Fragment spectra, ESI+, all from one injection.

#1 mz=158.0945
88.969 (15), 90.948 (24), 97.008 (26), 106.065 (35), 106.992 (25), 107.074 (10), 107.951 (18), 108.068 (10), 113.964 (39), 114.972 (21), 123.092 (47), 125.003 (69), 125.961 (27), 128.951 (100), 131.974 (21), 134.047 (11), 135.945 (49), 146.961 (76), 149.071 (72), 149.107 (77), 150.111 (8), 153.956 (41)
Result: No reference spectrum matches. No confident formula. By mass alone: 106.065 C7H8N+. RT 1.0 min.

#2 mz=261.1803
83.050 (6, C5H7O+), 100.077 (9), 111.046 (10), 112.077 (7, C6H10NO+), 114.091 (100, C6H12NO+), 115.096 (8), 116.054 (2), 130.087 (3), 149.023 (11), 149.073 (3), 155.070 (52), 156.076 (7), 158.117 (47, C8H16NO2+), 159.123 (2), 173.081 (17, C8H13O4+ (loss of C4H12N2)), 175.007 (7), 217.032 (9), 217.110 (3), 218.998 (6), 233.063 (3), 237.912 (7), 261.181 (90, precursor)
Result: Ion formula probably C12H25N2O4+. A better scan would help confirm this. RT 1.3 min.

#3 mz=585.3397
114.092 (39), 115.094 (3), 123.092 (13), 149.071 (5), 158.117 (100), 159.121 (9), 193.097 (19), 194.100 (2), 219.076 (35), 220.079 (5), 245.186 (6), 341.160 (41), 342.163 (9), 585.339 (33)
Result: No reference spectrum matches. Formula candidates: C29H49N2O10+ (84% of fragment height). By mass alone: 123.092 C7H11N2+. RT 1.4 min.

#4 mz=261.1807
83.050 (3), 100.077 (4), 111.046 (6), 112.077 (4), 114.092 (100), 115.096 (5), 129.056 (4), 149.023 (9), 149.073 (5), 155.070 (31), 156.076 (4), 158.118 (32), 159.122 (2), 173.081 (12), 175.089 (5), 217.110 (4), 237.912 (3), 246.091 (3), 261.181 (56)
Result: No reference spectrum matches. Formula candidates: C12H25N2O4+ (42% of fragment height). RT 1.7 min.

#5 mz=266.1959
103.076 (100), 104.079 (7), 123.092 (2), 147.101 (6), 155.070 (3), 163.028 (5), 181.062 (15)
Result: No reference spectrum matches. Formula candidates: C12H28NO5+ (43% of fragment height). RT 3.4 min.

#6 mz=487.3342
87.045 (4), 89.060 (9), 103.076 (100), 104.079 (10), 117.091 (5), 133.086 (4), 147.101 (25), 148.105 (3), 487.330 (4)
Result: Tentatively C=CCOCCOCCOCCOCCOCCOCCOCCOCCOCCOC (C22H44O10, [M+NH4]+). Class: Organooxygen compounds. What was isolated is the M+1 isotope of that ion. RT 3.8 min.

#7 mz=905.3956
103.077 (1, C5H11O2+), 111.046 (2, C6H7O2+), 114.093 (1), 149.071 (2), 152.072 (1), 155.070 (6), 156.076 (1), 158.119 (1), 173.081 (3, C8H13O4+), 217.108 (2, C10H17O5+), 219.079 (1, C14H12NaO+), 433.209 (1, C20H33O10+), 455.195 (1, C22H31O10+), 473.207 (1), 543.249 (1, C26H39O12+), 671.298 (1), 689.307 (1), 690.313 (1), 905.397 (100, precursor)
Result: Likely formula C40H66O21 ([M+Na]+, ion C40H66NaO21+). This ion alone may not settle the call. RT 4.7 min.

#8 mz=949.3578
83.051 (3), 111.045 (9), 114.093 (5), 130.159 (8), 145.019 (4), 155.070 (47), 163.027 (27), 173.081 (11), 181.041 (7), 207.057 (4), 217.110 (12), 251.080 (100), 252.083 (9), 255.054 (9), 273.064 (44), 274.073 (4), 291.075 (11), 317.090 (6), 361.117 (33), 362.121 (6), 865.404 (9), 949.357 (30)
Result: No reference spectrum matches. No confident formula. By mass alone: 130.159 C8H20N+, 111.045 C6H7O2+. RT 5.5 min.

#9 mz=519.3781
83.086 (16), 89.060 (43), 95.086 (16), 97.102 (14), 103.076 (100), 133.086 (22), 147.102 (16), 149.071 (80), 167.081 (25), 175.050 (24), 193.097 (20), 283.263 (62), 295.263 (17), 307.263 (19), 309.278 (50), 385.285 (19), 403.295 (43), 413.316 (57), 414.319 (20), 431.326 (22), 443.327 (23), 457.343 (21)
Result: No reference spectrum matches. No confident formula. By mass alone: 97.102 C7H13+, 95.086 C7H11+, 89.060 C4H9O2+, 83.086 C6H11+. Possible markers: 89.060 (polyethylene glycol unit). RT 7.8 min.

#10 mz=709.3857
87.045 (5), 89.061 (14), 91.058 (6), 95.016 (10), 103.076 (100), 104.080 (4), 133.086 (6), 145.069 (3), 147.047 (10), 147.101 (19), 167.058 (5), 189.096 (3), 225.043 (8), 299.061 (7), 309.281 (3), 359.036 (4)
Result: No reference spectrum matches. Formula candidates: C34H61O13S+ (87% of fragment height). By mass alone: 89.061 C4H9O2+. RT 10.6 min.

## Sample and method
Source: Homo sapiens
Instrument: Q Exactive
Preparation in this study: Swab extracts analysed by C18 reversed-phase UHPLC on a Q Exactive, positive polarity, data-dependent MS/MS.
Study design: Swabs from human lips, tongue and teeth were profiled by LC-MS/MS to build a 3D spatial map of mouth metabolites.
Material: mouth swab
Method: C18 RP-UHPLC, Q Exactive, positive mode
Dataset: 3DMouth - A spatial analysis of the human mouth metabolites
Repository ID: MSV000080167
